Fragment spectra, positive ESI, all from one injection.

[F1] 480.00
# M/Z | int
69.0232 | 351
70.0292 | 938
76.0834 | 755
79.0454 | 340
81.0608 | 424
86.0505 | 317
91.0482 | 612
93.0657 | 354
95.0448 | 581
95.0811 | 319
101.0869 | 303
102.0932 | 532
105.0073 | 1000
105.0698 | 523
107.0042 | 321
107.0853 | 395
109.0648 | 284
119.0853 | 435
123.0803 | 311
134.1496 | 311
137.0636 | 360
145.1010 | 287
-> Fragments with one fitting formula: 145.1010 C11H13+, 123.0803 C8H11O+, 119.0853 C9H11+, 109.0648 C7H9O+, 107.0853 C8H11+, 105.0698 C8H9+, 70.0292 C3H4NO+. No confident formula. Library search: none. RT = 13.2 min

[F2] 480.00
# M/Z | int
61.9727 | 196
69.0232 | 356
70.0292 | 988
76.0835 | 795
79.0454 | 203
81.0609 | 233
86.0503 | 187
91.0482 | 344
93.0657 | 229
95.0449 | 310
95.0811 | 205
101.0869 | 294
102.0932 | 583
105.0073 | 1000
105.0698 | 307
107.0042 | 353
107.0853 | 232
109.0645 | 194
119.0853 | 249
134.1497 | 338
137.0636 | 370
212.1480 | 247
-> Fragments with one fitting formula: 119.0853 C9H11+, 109.0645 C7H9O+, 107.0853 C8H11+, 105.0698 C8H9+, 70.0292 C3H4NO+. No confident formula. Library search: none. RT = 13.2 min

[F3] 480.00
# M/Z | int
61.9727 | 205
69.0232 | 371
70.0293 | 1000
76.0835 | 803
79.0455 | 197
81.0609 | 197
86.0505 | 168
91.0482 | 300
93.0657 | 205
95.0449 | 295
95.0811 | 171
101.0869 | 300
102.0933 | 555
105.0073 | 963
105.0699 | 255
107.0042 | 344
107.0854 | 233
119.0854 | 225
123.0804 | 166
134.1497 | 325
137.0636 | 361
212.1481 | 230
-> Fragments with one fitting formula: 123.0804 C8H11O+, 119.0854 C9H11+, 107.0854 C8H11+, 105.0699 C8H9+, 70.0293 C3H4NO+. No confident formula. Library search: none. RT = 13.2 min

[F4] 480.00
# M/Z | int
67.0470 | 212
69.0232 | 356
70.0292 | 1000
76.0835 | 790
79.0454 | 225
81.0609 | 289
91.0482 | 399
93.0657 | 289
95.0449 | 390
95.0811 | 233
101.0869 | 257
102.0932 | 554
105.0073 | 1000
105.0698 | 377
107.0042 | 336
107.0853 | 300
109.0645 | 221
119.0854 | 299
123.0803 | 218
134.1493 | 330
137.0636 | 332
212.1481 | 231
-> Fragments with one fitting formula: 123.0803 C8H11O+, 119.0854 C9H11+, 109.0645 C7H9O+, 107.0853 C8H11+, 105.0698 C8H9+, 70.0292 C3H4NO+. No confident formula. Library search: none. RT = 13.2 min

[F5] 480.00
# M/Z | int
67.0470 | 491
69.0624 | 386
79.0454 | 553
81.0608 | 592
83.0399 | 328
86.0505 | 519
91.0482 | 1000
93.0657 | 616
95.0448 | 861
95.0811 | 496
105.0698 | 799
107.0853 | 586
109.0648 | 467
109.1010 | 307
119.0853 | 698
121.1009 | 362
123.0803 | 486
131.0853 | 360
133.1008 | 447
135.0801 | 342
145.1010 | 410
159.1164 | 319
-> Fragments with one fitting formula: 145.1010 C11H13+, 135.0801 C9H11O+, 133.1008 C10H13+, 131.0853 C10H11+, 123.0803 C8H11O+, 121.1009 C9H13+, 119.0853 C9H11+, 109.1010 C8H13+, 109.0648 C7H9O+, 107.0853 C8H11+, 105.0698 C8H9+. No confident formula. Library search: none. RT = 13.2 min

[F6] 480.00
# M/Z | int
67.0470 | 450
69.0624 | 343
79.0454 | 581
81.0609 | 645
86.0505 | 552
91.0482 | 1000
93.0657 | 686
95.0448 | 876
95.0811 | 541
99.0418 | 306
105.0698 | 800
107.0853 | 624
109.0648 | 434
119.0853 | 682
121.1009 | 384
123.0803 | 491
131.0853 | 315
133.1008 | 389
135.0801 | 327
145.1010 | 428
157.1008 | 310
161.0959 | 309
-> Fragments with one fitting formula: 161.0959 C11H13O+, 157.1008 C12H13+, 145.1010 C11H13+, 135.0801 C9H11O+, 133.1008 C10H13+, 131.0853 C10H11+, 123.0803 C8H11O+, 121.1009 C9H13+, 119.0853 C9H11+, 109.0648 C7H9O+, 107.0853 C8H11+, 105.0698 C8H9+. No confident formula. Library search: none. RT = 13.2 min

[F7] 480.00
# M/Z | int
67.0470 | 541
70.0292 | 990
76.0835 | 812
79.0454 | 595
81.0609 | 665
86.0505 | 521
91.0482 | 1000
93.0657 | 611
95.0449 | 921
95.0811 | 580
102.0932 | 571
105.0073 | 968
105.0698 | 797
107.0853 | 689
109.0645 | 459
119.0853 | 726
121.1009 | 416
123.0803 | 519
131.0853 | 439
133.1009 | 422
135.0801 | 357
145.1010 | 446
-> Fragments with one fitting formula: 145.1010 C11H13+, 135.0801 C9H11O+, 133.1009 C10H13+, 131.0853 C10H11+, 123.0803 C8H11O+, 121.1009 C9H13+, 119.0853 C9H11+, 109.0645 C7H9O+, 107.0853 C8H11+, 105.0698 C8H9+, 70.0292 C3H4NO+. No confident formula. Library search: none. RT = 13.2 min

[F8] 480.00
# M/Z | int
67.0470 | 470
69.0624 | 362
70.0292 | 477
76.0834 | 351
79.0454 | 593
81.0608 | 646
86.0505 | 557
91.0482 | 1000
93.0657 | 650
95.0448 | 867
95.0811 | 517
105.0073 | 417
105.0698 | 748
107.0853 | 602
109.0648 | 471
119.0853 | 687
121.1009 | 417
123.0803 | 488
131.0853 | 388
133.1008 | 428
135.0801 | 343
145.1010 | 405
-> Fragments with one fitting formula: 145.1010 C11H13+, 135.0801 C9H11O+, 133.1008 C10H13+, 131.0853 C10H11+, 123.0803 C8H11O+, 121.1009 C9H13+, 119.0853 C9H11+, 109.0648 C7H9O+, 107.0853 C8H11+, 105.0698 C8H9+, 70.0292 C3H4NO+. No confident formula. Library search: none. RT = 13.2 min

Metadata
Species named by the depositors: Water
Sample: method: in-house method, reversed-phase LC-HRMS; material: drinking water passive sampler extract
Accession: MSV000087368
